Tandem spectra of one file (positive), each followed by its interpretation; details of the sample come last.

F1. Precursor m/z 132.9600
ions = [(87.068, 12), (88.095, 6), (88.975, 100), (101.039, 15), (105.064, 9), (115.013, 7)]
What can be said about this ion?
Reads as inorganic or metal-containing ion. A better scan would help confirm this. (p = 0.78). tR 0.9 min.

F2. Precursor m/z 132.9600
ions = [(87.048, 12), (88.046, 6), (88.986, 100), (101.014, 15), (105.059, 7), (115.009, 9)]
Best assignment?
Reads as inorganic or metal-containing ion. A better scan would help confirm this. (p = 0.78). tR 0.9 min.

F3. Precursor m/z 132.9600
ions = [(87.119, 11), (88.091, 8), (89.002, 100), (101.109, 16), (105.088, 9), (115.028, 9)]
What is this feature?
Reads as inorganic or metal-containing ion. A better scan would help confirm this. (p = 0.78). tR 1.0 min.

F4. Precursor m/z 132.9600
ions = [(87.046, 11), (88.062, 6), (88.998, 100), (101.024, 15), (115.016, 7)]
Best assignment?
Reads as inorganic or metal-containing ion. A better scan would help confirm this. (p = 0.78). tR 0.9 min.

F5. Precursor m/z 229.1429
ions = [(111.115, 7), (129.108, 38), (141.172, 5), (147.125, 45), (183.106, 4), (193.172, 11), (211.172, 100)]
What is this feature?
Tentative composition C12H21O4+. A better scan would help confirm this. Some main peaks are unassigned, so the spectrum may be mixed. tR 1.0 min.

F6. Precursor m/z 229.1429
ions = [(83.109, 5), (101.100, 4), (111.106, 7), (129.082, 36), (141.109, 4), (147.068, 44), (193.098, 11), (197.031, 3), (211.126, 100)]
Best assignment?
Tentative composition C12H21O4+. A better scan would help confirm this. Some main peaks are unassigned, so the spectrum may be mixed. tR 0.8 min.

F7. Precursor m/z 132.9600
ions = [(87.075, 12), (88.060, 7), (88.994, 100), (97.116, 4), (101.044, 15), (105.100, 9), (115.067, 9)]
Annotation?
Reads as inorganic or metal-containing ion. A better scan would help confirm this. (p = 0.78). tR 0.9 min.

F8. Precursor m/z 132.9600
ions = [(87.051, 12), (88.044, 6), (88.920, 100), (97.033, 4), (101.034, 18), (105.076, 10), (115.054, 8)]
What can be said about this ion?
Reads as inorganic or metal-containing ion. A better scan would help confirm this. (p = 0.78). tR 0.8 min.

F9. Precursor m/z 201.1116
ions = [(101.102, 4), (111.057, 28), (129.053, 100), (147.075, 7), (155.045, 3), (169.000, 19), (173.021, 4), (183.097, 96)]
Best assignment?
Tentative composition C10H17O4+. A better scan would help confirm this. tR 0.9 min.

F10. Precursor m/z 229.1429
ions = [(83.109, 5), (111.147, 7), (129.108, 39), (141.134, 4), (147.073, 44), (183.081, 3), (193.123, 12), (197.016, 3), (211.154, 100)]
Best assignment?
Tentative composition C12H21O4+. A better scan would help confirm this. Some main peaks are unassigned, so the spectrum may be mixed. tR 0.9 min.

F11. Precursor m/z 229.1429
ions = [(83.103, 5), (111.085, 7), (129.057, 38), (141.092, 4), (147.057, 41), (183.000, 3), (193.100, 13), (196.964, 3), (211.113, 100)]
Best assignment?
Ion formula C12H21O4+; adduct and structure open. A better scan would help confirm this. Some main peaks are unassigned, so the spectrum may be mixed. tR 1.0 min.

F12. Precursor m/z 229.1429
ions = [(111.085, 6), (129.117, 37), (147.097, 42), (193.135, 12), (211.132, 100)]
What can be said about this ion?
Tentative composition C12H21O4+. A better scan would help confirm this. (p = 0.85). tR 0.9 min.

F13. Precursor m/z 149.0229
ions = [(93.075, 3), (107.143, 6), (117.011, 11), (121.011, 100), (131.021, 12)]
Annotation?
Tentative composition C8H5O3+. A better scan would help confirm this. Some main peaks are unassigned, so the spectrum may be mixed. tR 1.0 min.

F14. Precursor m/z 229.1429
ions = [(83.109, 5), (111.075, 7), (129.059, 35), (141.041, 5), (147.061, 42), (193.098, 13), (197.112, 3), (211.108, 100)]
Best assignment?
Ion formula C12H21O4+; adduct and structure open. A better scan would help confirm this. Some main peaks are unassigned, so the spectrum may be mixed. tR 0.9 min.

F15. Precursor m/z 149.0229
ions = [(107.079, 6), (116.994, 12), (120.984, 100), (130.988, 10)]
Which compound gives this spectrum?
Tentative composition C8H5O3+. A better scan would help confirm this. Some main peaks are unassigned, so the spectrum may be mixed. tR 1.0 min.

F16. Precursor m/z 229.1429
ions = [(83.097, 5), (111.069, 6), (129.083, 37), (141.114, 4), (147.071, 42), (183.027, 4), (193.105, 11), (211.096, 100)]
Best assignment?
Tentative composition C12H21O4+. A better scan would help confirm this. Some main peaks are unassigned, so the spectrum may be mixed. tR 0.9 min.

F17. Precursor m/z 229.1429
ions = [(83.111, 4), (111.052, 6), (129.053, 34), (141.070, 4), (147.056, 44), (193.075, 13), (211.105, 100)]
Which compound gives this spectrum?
Ion formula C12H21O4+; adduct and structure open. A better scan would help confirm this. Some main peaks are unassigned, so the spectrum may be mixed. tR 1.0 min.

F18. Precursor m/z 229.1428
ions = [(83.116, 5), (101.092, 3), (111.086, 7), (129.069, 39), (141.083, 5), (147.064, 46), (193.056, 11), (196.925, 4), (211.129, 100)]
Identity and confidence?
Tentative composition C12H21O4+. A better scan would help confirm this. tR 0.9 min.

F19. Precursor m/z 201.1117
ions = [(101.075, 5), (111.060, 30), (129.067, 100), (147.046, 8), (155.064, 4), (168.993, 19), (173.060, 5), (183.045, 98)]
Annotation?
Tentative composition C10H17O4+. A better scan would help confirm this. Some main peaks are unassigned, so the spectrum may be mixed. tR 1.0 min.

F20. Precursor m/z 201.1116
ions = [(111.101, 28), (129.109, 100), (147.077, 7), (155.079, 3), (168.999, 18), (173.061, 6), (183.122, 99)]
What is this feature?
Tentative composition C10H17O4+. A better scan would help confirm this. Some main peaks are unassigned, so the spectrum may be mixed. tR 0.8 min.

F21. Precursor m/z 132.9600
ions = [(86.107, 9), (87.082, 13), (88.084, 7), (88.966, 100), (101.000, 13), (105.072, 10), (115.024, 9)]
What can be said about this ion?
Reads as inorganic or metal-containing ion. A better scan would help confirm this. (p = 0.78). tR 1.0 min.

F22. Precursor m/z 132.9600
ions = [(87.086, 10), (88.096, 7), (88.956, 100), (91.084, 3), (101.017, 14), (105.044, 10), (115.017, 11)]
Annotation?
Reads as inorganic or metal-containing ion. A better scan would help confirm this. (p = 0.78). tR 1.0 min.

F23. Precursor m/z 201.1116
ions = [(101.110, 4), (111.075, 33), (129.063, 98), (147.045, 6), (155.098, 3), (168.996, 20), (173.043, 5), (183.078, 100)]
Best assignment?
Tentative composition C10H17O4+. A better scan would help confirm this. Some main peaks are unassigned, so the spectrum may be mixed. tR 1.0 min.

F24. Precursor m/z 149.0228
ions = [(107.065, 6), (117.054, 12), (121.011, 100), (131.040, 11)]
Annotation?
Tentative composition C8H5O3+. A better scan would help confirm this. Some main peaks are unassigned, so the spectrum may be mixed. tR 0.9 min.

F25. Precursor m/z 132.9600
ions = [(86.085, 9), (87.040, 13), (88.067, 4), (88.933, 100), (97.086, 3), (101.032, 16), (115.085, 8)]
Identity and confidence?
Reads as inorganic or metal-containing ion. A better scan would help confirm this. (p = 0.78). tR 0.8 min.

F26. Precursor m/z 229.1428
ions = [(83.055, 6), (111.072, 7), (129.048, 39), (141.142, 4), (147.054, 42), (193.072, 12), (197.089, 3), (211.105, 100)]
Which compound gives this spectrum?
Ion formula C12H21O4+; adduct and structure open. A better scan would help confirm this. Some main peaks are unassigned, so the spectrum may be mixed. tR 0.8 min.

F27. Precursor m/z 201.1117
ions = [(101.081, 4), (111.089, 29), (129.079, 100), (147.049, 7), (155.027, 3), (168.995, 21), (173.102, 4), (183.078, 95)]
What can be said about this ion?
Tentative composition C10H17O4+. A better scan would help confirm this. Some main peaks are unassigned, so the spectrum may be mixed. tR 0.9 min.

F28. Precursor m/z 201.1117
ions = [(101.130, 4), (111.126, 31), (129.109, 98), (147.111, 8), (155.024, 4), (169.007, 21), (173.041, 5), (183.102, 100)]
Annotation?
Tentative composition C10H17O4+. A better scan would help confirm this. Some main peaks are unassigned, so the spectrum may be mixed. tR 1.0 min.

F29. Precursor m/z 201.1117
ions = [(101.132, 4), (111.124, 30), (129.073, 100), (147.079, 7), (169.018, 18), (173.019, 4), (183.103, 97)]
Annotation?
Tentative composition C10H17O4+. A better scan would help confirm this. Some main peaks are unassigned, so the spectrum may be mixed. tR 0.9 min.

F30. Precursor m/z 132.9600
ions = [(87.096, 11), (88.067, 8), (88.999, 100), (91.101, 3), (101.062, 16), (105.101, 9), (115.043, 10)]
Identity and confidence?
Reads as inorganic or metal-containing ion. A better scan would help confirm this. (p = 0.78). tR 1.0 min.

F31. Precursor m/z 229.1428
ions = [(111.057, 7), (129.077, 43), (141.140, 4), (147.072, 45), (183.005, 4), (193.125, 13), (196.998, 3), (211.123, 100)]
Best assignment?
Tentative composition C12H21O4+. A better scan would help confirm this. Some main peaks are unassigned, so the spectrum may be mixed. tR 1.0 min.

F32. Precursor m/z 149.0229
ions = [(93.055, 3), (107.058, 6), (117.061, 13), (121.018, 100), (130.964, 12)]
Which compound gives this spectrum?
Tentative composition C8H5O3+. A better scan would help confirm this. Some main peaks are unassigned, so the spectrum may be mixed. tR 0.9 min.

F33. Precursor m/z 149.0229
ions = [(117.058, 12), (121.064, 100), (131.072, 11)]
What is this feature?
Tentative composition C8H5O3+. Some main peaks are unassigned, so the spectrum may be mixed. tR 0.9 min.

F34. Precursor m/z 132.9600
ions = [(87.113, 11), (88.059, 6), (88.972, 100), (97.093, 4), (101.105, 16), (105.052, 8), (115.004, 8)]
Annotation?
Reads as inorganic or metal-containing ion. A better scan would help confirm this. (p = 0.78). tR 0.9 min.

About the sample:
Species: Homo sapiens
Instrument: LTQ Orbitrap Velos (Thermo Scientific)
Study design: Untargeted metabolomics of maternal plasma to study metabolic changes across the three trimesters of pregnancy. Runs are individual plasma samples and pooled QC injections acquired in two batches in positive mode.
Sample metadata: material: maternal plasma
Title: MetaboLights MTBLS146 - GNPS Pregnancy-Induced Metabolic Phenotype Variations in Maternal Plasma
